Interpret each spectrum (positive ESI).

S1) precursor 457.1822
strong (>30%): 277.118 [C14H17N2O4+ (loss of C6H12O6)] 295.129 [C14H19N2O5+ (loss of C6H10O5)] 457.183 [precursor]
Identity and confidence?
Best ion formula, uncertain: C20H29N2O10+. It comes off at 1.9 min.

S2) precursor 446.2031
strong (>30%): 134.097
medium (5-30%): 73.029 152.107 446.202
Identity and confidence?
Ranked ion formulas (unconfirmed): C20H32NO10+ (100% of fragment height). If right, neutral C20H28O10, [M+NH4]+. Assuming C20H32NO10+: fragments: 152.107 C9H14NO+, 73.029 C3H5O2+. It comes off at 1.9 min.

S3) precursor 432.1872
strong (>30%): 73.029 [C3H5O2+] 120.081 [C8H10N+] 138.091 [C8H12NO+] 432.186 [precursor]
medium (5-30%): 61.029 [C2H5O2+] 85.029 [C4H5O2+] 97.029 [C5H5O2+] 115.039 [C5H7O3+] 127.039 [C6H7O3+] 133.050 [C5H9O4+] 145.050 [C6H9O4+] 231.973 276.951 352.059
What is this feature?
Likely formula C19H29NO10 ([M+H]+, ion C19H30NO10+). It comes off at 1.9 min.
Structure candidates for C19H29NO10 [M+H]+, most likely first: NCCc1ccc(OC2OC(COC3OCC(O)C(O)C3O)C(O)C(O)C2O)cc1 0.07 | Nc1ccc(CCOC2OC(COC3OCC(O)C(O)C3O)C(O)C(O)C2O)cc1 (in silico) 0.04 | none of these 0.89

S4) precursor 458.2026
strong (>30%): 134.096 [C9H12N+]
medium (5-30%): 152.107 [C9H14NO+] 458.202 [precursor]
weak (<5%): 127.039 [C6H7O3+]
Best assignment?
Best ion formula, uncertain: C21H32NO10+. It comes off at 2.0 min.

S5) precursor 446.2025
strong (>30%): 134.096 [C9H12N+]
medium (5-30%): 73.029 [C3H5O2+] 152.107 [C9H14NO+] 446.203 [precursor]
What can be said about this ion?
Best ion formula, uncertain: C20H32NO10+. Another ion of the same compound would help confirm this. It comes off at 2.0 min.

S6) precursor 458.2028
strong (>30%): 134.096 [C9H12N+]
medium (5-30%): 152.107 [C9H14NO+] 458.202 [precursor]
weak (<5%): 127.039 [C6H7O3+]
What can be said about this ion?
Best ion formula, uncertain: C21H32NO10+. It comes off at 2.0 min.

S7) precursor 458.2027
strong (>30%): 134.097 [C9H12N+]
medium (5-30%): 152.107 [C9H14NO+] 458.202 [precursor]
Identity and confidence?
Best ion formula, uncertain: C21H32NO10+. It comes off at 2.0 min.

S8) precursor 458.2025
strong (>30%): 134.097 [C9H12N+]
medium (5-30%): 152.107 [C9H14NO+] 458.203 [precursor]
Best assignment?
Best ion formula, uncertain: C21H32NO10+. It comes off at 2.0 min.

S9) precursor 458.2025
strong (>30%): 134.096 [C9H12N+]
medium (5-30%): 127.039 [C6H7O3+] 152.107 [C9H14NO+] 458.202 [precursor]
weak (<5%): 336.148
What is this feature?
Likely formula C21H31NO10 ([M+H]+, ion C21H32NO10+). It comes off at 2.0 min.
Structure candidates for C21H31NO10 [M+H]+, most likely first: CCc1ccc(CCOC2OC(COC(=O)CC(C)(O)CC(=O)O)C(O)C(O)C2O)nc1 (in silico) 0.17 | none of these 0.83

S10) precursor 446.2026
strong (>30%): 134.096 [C9H12N+]
medium (5-30%): 73.029 [C3H5O2+] 152.107 [C9H14NO+] 446.202 [precursor]
Identity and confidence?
Best ion formula, uncertain: C20H32NO10+. Another ion of the same compound would help confirm this. It comes off at 2.2 min.

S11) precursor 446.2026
strong (>30%): 134.096 [C9H12N+]
medium (5-30%): 73.029 [C3H5O2+] 152.107 [C9H14NO+] 446.202 [precursor]
Which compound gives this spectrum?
Best ion formula, uncertain: C20H32NO10+. Another ion of the same compound would help confirm this. It comes off at 2.2 min.

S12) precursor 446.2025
strong (>30%): 134.096 [C9H12N+]
medium (5-30%): 73.029 [C3H5O2+] 152.107 [C9H14NO+] 336.093 [C12H18NO10+ (loss of C8H14)] 446.200 [precursor]
Which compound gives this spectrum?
Best ion formula, uncertain: C20H32NO10+. Another ion of the same compound would help confirm this. It comes off at 2.2 min.

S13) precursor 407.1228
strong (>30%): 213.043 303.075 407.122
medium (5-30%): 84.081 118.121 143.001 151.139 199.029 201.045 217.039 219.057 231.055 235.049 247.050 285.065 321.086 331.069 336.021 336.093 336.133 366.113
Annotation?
Likely metal adduct ion. It comes off at 2.6 min.

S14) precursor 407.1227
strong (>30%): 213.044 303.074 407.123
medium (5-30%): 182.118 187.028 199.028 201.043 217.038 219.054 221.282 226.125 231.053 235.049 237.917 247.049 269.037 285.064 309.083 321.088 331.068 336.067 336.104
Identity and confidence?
Likely metal adduct ion. It comes off at 2.6 min.

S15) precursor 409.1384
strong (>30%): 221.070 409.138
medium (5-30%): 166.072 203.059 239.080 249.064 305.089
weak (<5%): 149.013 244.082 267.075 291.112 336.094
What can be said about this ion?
Ranked ion formulas (unconfirmed): C14H25N4O8S+ (81% of fragment height). It comes off at 2.7 min.

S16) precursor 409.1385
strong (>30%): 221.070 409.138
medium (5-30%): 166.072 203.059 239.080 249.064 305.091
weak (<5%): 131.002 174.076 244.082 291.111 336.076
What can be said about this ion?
Ranked ion formulas (unconfirmed): C14H25N4O8S+ (81% of fragment height). It comes off at 2.8 min.

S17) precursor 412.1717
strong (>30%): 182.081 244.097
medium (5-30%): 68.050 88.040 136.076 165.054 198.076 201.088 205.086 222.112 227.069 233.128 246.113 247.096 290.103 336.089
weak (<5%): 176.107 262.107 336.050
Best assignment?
Fragments with one fitting formula: 88.040 C3H6NO2+, 68.050 C4H6N+. Ranked ion formulas (unconfirmed): C18H26N3O8+ (91% of fragment height). It comes off at 3.0 min.

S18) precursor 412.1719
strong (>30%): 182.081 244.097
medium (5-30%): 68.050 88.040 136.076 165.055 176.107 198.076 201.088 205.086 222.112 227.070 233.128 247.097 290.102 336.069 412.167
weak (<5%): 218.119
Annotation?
Fragments with one fitting formula: 136.076 C8H10NO+, 88.040 C3H6NO2+, 68.050 C4H6N+. Ranked ion formulas (unconfirmed): C18H26N3O8+ (93% of fragment height). It comes off at 3.0 min.

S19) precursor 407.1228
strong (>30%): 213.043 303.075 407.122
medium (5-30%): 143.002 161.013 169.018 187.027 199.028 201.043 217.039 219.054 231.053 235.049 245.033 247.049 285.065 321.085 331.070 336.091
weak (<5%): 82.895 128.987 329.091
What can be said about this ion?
Likely metal adduct ion. It comes off at 3.0 min.

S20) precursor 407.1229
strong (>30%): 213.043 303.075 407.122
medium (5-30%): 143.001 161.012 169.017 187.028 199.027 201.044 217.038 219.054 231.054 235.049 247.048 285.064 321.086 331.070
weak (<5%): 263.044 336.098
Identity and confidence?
Likely metal adduct ion. It comes off at 3.1 min.

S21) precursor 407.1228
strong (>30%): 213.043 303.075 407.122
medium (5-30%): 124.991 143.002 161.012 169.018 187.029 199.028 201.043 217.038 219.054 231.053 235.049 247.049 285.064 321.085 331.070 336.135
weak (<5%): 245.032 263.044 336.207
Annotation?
Likely metal adduct ion. It comes off at 3.1 min.

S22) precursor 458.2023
strong (>30%): 134.096 [C9H12N+]
medium (5-30%): 152.107 [C9H14NO+] 458.206 [precursor]
weak (<5%): 335.094
Which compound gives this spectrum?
Likely formula C21H31NO10 ([M+H]+, ion C21H32NO10+). It comes off at 3.2 min.
Structure candidates for C21H31NO10 [M+H]+, most likely first: CCc1ccc(CCOC2OC(COC(=O)CC(C)(O)CC(=O)O)C(O)C(O)C2O)nc1 (in silico) 0.17 | none of these 0.83

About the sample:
Species: Stapelia gigantea
MS platform: Orbitrap Fusion
Study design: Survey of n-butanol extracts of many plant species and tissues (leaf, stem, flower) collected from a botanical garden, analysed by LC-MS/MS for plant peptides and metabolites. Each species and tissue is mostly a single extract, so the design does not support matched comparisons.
Material: leaf
Setting: botanical garden, adult live plants
Study: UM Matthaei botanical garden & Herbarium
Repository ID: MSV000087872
